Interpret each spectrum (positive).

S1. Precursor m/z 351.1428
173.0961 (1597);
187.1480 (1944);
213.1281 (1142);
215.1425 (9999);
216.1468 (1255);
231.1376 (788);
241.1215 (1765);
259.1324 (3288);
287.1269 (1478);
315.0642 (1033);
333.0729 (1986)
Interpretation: Tentative composition C18H23O7+. Confidence 0.83. Retention time: 8.7 min.
Peaks: 173.0961 = C12H13O+; 187.1480 = C14H19+; 213.1281 = C15H17O+; 215.1425 = C15H19O+; 231.1376 = C15H19O2+; 241.1215 = C16H17O2+; 259.1324 = C16H19O3+; 287.1269 = C17H19O4+

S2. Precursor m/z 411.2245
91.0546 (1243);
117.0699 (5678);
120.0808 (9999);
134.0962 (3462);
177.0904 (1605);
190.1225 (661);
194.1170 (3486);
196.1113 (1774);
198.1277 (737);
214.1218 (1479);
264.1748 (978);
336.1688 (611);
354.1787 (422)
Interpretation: Low-mass fragments fit 134.0962 C9H12N+, 120.0808 C8H10N+, 117.0699 C9H9+, 91.0546 C7H7+. Retention time: 8.8 min.

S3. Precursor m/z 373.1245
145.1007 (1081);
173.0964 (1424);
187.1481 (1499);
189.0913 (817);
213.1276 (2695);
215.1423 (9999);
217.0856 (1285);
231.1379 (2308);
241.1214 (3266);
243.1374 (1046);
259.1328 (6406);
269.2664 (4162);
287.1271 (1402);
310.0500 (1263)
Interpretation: Tentative composition C18H22NaO7+. Another ion of the same compound would help confirm this. Confidence 0.81. Retention time: 8.8 min.
Peaks: 145.1007 = C11H13+; 173.0964 = C12H13O+; 187.1481 = C14H19+; 189.0913 = C12H13O2+; 213.1276 = C15H17O+; 215.1423 = C15H19O+; 217.0856 = C13H13O3+; 231.1379 = C15H19O2+; 241.1214 = C16H17O2+; 243.1374 = C16H19O2+; 259.1328 = C16H19O3+; 287.1271 = C17H19O4+

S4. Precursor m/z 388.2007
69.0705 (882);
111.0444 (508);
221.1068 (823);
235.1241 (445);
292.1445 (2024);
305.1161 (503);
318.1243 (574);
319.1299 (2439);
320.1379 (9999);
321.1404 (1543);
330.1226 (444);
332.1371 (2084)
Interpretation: Ion C24H26N3O2+, likely [M+H]+ of C24H25N3O2; structure open. Confidence 0.89. Retention time: 8.8 min.
Peaks: 69.0705 = C5H9+; 111.0444 = C6H7O2+; 221.1068 = C15H13N2+; 235.1241 = C16H15N2+; 292.1445 = C18H18N3O+; 318.1243 = C19H16N3O2+; 320.1379 = C19H18N3O2+; 330.1226 = C20H16N3O2+

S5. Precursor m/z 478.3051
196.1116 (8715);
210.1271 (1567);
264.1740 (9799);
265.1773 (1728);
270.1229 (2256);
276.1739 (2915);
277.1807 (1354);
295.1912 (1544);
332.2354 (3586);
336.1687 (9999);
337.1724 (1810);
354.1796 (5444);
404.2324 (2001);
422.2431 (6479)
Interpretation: Composition C29H40N3O3+; not identified further. Confidence 1.00. Retention time: 8.8 min.
Peaks: 196.1116 = C14H14N+; 210.1271 = C15H16N+; 264.1740 = C19H22N+; 270.1229 = C15H16N3O2+; 276.1739 = C20H22N+; 277.1807 = C17H25O3+; 332.2354 = C21H32O3+•; 354.1796 = C20H24N3O3+; 404.2324 = C25H30N3O2+; 422.2431 = C25H32N3O3+

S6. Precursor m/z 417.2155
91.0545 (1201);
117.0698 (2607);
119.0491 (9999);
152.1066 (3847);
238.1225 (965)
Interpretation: [M+H]+ of C26H28N2O3; a weak lead is Cc1cccc(C(=O)NC(Cc2ccccc2)C(=O)NC(CO)Cc2ccccc2)c1 or something close to it. Confidence 0.51. Retention time: 8.8 min.
Peaks: 91.0545 = C7H7+; 117.0698 = C9H9+; 119.0491 = C8H7O+; 152.1066 = C9H14NO+; 238.1225 = C16H16NO+
Candidates for C26H28N2O3 [M+H]+, with the chance of each: Cc1ccc(C(=O)NC(Cc2ccccc2)C(=O)NC(CO)Cc2ccccc2)cc1 25%; Cc1cccc(C(=O)NC(Cc2ccccc2)C(=O)NC(CO)Cc2ccccc2)c1 19%; none of these 56%

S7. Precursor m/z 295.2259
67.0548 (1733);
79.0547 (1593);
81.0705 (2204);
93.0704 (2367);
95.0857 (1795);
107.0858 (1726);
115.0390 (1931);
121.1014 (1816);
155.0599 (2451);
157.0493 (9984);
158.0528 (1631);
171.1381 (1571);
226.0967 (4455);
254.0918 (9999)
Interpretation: Tentative composition C18H31O3+. Much of the strong signal is not assigned to this ion. Retention time: 8.8 min.

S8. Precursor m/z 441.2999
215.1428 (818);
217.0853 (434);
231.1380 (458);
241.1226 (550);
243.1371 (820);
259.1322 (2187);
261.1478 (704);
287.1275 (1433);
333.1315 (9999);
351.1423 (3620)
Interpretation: Tentative composition C28H41O4+. This scan alone may not settle the call. Much of the strong signal is not assigned to this ion. Retention time: 8.8 min.

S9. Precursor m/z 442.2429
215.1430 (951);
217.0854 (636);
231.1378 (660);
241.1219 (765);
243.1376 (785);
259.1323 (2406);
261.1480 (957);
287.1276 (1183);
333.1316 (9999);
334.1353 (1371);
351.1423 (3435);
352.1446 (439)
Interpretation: Ion C22H36NO8+, likely [M+NH4]+ of C22H32O8; structure open. Much of the strong signal is not assigned to this ion. Retention time: 8.8 min.

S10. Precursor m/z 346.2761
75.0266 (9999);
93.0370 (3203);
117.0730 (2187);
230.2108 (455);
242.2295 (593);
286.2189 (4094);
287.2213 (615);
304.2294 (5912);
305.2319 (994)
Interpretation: Mass differences fit C3H6 to 304.2294. Formula candidates: C19H40NO2S+ (score 0.22, explains 72%). Retention time: 8.9 min.

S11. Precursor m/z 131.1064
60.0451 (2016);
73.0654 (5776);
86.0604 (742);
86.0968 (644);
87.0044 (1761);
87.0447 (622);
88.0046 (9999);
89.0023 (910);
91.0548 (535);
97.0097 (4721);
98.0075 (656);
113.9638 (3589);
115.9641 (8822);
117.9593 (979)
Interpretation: Ion C7H15O2+, likely [M+H]+ of C7H14O2; structure open. Much of the strong signal is not assigned to this ion. Retention time: 8.9 min.

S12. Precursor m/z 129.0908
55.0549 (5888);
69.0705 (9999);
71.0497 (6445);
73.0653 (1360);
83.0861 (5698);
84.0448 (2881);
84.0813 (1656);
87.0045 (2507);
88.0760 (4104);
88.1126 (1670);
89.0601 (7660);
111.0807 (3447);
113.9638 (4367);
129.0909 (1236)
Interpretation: Mass differences fit H2O to 111.0807, CH2O2 to 83.0861, C2H4O2 to 69.0705. Low-mass fragments fit 111.0807 C7H11O+, 89.0601 C4H9O2+, 88.0760 C4H10NO+, 84.0813 C5H10N+, 84.0448 C4H6NO+, 83.0861 C6H11+, 73.0653 C4H9O+, 71.0497 C4H7O+, 69.0705 C5H9+, 55.0549 C4H7+. Retention time: 8.7 min.

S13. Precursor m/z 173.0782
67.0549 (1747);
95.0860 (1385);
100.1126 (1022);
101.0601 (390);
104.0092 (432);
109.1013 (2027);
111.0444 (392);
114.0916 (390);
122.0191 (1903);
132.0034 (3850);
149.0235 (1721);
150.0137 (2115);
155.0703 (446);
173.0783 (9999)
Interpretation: Tentative composition C6H14NaO4+. This spectrum alone may not be enough to confirm it. Retention time: 8.7 min.

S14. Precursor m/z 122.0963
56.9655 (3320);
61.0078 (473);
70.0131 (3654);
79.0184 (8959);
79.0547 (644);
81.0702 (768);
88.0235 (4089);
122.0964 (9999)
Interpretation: Composition C8H12N+; not identified further. This scan alone may not settle the call. Much of the strong signal is not assigned to this ion. Retention time: 8.9 min.

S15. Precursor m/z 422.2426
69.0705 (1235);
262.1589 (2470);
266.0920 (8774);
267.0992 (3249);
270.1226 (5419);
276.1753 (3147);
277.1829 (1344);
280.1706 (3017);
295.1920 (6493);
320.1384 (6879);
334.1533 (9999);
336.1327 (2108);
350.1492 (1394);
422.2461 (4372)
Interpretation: Tentative composition C25H32N3O3+. Confidence 0.59. Retention time: 8.9 min.
Peaks: 69.0705 = C5H9+; 262.1589 = C19H20N+; 266.0920 = C15H12N3O2+; 267.0992 = C15H13N3O2+•; 270.1226 = C15H16N3O2+; 276.1753 = C20H22N+; 277.1829 = C20H23N+•; 280.1706 = C19H22NO+; 295.1920 = C20H25NO+•; 320.1384 = C19H18N3O2+; 336.1327 = C19H18N3O3+; 350.1492 = C20H20N3O3+; 422.2461 = C25H32N3O3+ precursor
Candidates for C25H31N3O3 [M+H]+, with the chance of each: Variecolorin I, C=CC(C)(C)c1[nH]c2ccc(CC=C(C)C)cc2c1C=C1NC(=O)C(C)(OC)NC1=O 6%; C=CC(C)(C)c1[nH]c2ccc(CCC(C)(C)OC)cc2c1C=c1[nH]c(=O)c(=C)[nH]c1=O (in silico) 4%; Neoechinulin F, C=CC(C)(C)c1[nH]c2cc(CC=C(C)C)ccc2c1C=C1NC(=O)C(C)(OC)NC1=O 3%; none of these 87%

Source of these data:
The study covers: Bacteria, Fungi
Instrument: Q Exactive Plus
Study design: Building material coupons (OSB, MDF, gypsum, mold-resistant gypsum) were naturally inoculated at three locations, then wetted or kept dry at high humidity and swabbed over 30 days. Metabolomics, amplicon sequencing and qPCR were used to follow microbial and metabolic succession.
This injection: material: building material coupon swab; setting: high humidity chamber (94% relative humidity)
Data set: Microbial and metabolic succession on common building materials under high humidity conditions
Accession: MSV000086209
